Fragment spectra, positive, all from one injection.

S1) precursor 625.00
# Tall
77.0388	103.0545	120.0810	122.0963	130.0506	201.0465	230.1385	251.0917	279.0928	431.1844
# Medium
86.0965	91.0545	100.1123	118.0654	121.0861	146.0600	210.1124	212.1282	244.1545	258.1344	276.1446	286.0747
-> Likely inorganic or metal-containing ion. A better scan would help confirm this. Eluted at 82 s.

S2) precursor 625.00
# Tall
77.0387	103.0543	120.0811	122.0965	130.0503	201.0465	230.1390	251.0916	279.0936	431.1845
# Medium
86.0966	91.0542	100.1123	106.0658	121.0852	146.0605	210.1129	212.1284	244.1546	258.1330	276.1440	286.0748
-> Likely inorganic or metal-containing ion. A better scan would help confirm this. Eluted at 82 s.

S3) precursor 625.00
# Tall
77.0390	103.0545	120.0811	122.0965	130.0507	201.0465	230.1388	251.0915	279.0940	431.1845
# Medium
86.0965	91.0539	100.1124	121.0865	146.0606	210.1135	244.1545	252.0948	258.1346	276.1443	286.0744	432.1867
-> Likely inorganic or metal-containing ion. A better scan would help confirm this. Eluted at 82 s.

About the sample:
Source given for the study: cover crops
Setting: hydroponic
Material: root exudate
Method: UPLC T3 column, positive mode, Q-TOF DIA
Dataset: CoverCrop RootExudates LCMS/MS DIA
Accession: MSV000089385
